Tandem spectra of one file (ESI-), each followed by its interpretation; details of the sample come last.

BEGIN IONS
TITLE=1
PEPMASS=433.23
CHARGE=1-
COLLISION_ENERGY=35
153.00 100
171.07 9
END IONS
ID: Ion formula probably C21H38O7P-. A better scan would help confirm this. Observed at 1993 s.

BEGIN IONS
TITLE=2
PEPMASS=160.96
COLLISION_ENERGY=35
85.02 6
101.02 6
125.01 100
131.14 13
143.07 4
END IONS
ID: Ion formula probably C6H3Cl2O-. A better scan would help confirm this. Observed at 1990 s.

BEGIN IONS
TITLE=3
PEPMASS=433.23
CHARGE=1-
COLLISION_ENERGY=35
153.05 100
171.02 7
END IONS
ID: Ion formula probably C21H38O7P-. A better scan would help confirm this. Observed at 1986 s.

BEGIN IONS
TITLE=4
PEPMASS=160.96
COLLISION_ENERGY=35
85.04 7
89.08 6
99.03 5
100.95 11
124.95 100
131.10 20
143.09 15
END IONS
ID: Ion formula probably C6H3Cl2O-. A better scan would help confirm this. Observed at 1995 s.

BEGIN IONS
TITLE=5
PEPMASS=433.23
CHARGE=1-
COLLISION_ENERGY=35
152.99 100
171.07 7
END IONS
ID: Ion formula probably C21H38O7P-. A better scan would help confirm this. Observed at 1988 s.

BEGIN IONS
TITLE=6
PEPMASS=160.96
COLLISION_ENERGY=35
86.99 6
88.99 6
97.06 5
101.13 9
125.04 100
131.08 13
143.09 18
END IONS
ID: Ion formula probably C6H3Cl2O-. A better scan would help confirm this. Observed at 1978 s.

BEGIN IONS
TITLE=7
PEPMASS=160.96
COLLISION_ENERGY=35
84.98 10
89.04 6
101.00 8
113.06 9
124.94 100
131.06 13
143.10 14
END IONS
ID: Ion formula probably C6H3Cl2O-. A better scan would help confirm this. Observed at 1997 s.

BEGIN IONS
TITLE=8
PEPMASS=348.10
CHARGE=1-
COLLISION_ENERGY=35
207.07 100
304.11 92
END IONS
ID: [M-H]- of C16H19N3O4S; a weak lead is Ampicillin, CC1(C)SC2C(NC(=O)C(N)c3ccccc3)C(=O)N2C1C(=O)O or something close to it. A better scan would help confirm this. Observed at 1980 s.
Chance of each structure for C16H19N3O4S [M-H]-: Ampicillin, CC1(C)SC2C(NC(=O)C(N)c3ccccc3)C(=O)N2C1C(=O)O 54% | Penicillin T, CC1(C)SC2C(NC(=O)Cc3ccc(N)cc3)C(=O)N2C1C(=O)O 4% | not listed 42%

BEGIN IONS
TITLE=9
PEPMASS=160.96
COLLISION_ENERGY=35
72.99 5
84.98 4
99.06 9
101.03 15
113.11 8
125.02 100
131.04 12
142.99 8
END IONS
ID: Ion formula probably C6H3Cl2O-. A better scan would help confirm this. Observed at 1979 s.

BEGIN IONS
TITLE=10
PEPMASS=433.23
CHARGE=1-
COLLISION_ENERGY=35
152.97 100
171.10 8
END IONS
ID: Ion formula probably C21H38O7P-. A better scan would help confirm this. Observed at 1997 s.

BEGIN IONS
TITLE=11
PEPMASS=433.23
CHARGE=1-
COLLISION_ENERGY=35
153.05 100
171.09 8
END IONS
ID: Ion formula probably C21H38O7P-. A better scan would help confirm this. Observed at 1981 s.

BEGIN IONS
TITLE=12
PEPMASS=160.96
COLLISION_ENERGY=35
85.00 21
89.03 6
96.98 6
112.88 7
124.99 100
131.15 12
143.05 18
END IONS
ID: Ion formula probably C6H3Cl2O-. May be an in-source fragment. Observed at 1992 s.

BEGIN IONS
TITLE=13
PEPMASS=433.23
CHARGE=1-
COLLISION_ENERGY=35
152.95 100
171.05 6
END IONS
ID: Ion formula probably C21H38O7P-. A better scan would help confirm this. Observed at 1985 s.

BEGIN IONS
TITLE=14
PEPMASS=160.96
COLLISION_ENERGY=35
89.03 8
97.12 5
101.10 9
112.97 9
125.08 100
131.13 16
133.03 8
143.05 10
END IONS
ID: Ion formula probably C6H3Cl2O-. A better scan would help confirm this. Observed at 1988 s.

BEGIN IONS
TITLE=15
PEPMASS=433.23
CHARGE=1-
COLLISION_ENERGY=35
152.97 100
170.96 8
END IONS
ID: Ion formula probably C21H38O7P-. A better scan would help confirm this. Observed at 1979 s.

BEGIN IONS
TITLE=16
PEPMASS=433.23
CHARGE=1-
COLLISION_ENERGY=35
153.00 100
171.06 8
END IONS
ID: Ion formula probably C21H38O7P-. A better scan would help confirm this. Observed at 1999 s.

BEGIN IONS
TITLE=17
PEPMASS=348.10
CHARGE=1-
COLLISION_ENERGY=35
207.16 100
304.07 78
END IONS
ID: Ion formula probably C16H18N3O4S-. A better scan would help confirm this. Observed at 1978 s.

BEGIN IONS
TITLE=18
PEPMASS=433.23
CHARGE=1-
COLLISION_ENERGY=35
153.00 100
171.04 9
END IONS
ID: Tentatively the lipid LPA 18:2 (C21H39O7P, [M-H]-). A better scan would help confirm this. Observed at 1991 s.

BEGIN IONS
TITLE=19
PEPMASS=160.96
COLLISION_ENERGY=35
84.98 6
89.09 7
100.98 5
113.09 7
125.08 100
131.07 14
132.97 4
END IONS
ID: Ion formula probably C6H3Cl2O-. A better scan would help confirm this. Observed at 1976 s.

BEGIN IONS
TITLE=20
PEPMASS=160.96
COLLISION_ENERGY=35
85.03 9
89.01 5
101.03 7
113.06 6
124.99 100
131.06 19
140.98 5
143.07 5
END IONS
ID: Ion formula probably C6H3Cl2O-. May be an in-source fragment. Observed at 1994 s.

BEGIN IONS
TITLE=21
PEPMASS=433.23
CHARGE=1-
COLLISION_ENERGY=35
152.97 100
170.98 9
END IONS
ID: Ion formula probably C21H38O7P-. A better scan would help confirm this. Observed at 1990 s.

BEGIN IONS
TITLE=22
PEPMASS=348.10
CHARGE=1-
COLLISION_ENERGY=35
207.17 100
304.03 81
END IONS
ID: Ion formula probably C16H18N3O4S-. A better scan would help confirm this. Observed at 1991 s.

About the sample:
Listed for the study as a whole: Jatropha curcas, blank sample
MS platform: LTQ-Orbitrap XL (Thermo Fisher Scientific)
This injection: dev stage: stage 1 (female flower-buds); organism: Jatropha curcas; tissue: fruit; isolate: KDRI2022_SE15_JC0001
Dataset: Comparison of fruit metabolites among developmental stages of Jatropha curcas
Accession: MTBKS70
